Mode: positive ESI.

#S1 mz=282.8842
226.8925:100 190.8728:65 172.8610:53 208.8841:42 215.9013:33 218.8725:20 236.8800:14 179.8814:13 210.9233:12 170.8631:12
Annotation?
Likely inorganic or metal-containing ion. Confidence 0.80. Eluted at 12.4 min.

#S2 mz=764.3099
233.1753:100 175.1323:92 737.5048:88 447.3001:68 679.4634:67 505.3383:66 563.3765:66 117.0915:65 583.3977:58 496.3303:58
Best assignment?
Small ions: 117.0915 C6H13O2+. Eluted at 11.5 min.

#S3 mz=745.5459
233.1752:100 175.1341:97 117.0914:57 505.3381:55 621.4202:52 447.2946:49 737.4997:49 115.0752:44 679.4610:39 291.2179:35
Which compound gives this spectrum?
Small ions: 117.0914 C6H13O2+, 115.0752 C6H11O2+. Eluted at 11.1 min.

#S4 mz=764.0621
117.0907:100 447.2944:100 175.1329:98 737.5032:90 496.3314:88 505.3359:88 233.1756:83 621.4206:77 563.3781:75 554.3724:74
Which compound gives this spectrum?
Small ions: 117.0907 C6H13O2+. Eluted at 11.8 min.

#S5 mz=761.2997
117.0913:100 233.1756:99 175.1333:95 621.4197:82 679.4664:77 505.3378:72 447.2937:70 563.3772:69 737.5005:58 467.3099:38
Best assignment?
Small ions: 117.0913 C6H13O2+. Eluted at 11.8 min.

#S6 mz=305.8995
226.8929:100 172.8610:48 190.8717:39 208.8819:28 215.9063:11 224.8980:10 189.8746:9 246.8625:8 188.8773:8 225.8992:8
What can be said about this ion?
Likely inorganic or metal-containing ion. Confidence 0.80. Eluted at 12.3 min.

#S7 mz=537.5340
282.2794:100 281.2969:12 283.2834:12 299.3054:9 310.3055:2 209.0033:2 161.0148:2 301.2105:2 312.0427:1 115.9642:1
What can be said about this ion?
Likely formula C34H68N2O2 ([M+H]+, ion C34H69N2O2+). This scan alone may not settle the call. Confidence 0.93. Eluted at 11.2 min.
Ranked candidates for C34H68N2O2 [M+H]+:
N-[2-(hexadecanoylamino)ethyl]hexadecanamide, CCCCCCCCCCCCCCCC(=O)NCCNC(=O)CCCCCCCCCCCCCCC 0.45
not listed 0.55
Peak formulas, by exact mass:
m/z 299.3054 C18H39N2O+
m/z 282.2794 C18H36NO+

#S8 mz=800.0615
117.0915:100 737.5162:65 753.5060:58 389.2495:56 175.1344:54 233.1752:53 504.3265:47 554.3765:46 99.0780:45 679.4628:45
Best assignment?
Small ions: 117.0915 C6H13O2+. Eluted at 11.1 min.

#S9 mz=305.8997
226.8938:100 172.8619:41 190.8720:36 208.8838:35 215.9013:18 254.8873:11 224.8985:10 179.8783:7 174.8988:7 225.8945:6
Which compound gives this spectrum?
Likely inorganic or metal-containing ion. Confidence 0.80. Eluted at 12.3 min.

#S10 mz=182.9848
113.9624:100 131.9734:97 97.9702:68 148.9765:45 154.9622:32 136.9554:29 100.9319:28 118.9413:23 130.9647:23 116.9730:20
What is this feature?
Likely inorganic or metal-containing ion. Confidence 0.80. Eluted at 12.4 min.

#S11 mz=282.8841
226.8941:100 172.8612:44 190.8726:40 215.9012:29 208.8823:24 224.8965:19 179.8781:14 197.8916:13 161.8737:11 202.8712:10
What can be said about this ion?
Likely inorganic or metal-containing ion. Confidence 0.80. Eluted at 12.5 min.

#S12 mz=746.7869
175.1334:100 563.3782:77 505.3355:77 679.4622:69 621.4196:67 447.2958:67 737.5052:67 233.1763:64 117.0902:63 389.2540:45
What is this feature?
Unknown. Eluted at 10.9 min.

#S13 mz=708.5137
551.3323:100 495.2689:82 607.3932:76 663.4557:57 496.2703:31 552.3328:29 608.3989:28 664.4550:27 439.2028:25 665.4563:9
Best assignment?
Formula candidates: C51H66NO+, score 0.14. Mass differences fit C2H7N to 663.4557. Eluted at 10.8 min.

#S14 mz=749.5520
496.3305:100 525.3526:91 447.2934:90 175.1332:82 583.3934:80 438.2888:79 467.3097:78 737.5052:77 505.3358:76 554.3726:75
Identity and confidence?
Unknown. Eluted at 10.8 min.

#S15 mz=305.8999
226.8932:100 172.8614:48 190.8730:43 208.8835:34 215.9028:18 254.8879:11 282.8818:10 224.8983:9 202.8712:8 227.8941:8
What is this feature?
Likely inorganic or metal-containing ion. Confidence 0.80. Eluted at 12.4 min.

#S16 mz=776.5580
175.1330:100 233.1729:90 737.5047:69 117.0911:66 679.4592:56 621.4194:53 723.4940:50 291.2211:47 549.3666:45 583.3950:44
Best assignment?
Small ions: 117.0911 C6H13O2+. Eluted at 11.5 min.

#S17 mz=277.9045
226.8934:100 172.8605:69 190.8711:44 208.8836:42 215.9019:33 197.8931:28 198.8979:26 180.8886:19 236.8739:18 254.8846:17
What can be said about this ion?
Likely inorganic or metal-containing ion. Confidence 0.80. Eluted at 12.4 min.

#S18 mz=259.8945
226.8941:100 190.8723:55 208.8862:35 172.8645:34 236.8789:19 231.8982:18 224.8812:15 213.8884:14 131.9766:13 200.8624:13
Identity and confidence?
Likely inorganic or metal-containing ion. Confidence 0.80. Eluted at 12.3 min.

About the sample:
Species: Mus musculus
MS platform: impact
Method: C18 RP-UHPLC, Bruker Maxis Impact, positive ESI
Extract: methanol-water (1:1)
Health: healthy
Material: caecum tissue
Title: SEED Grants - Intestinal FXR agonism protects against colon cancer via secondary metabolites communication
Keywords: SEED Grants, Mouse, GNPS, Metabolomics
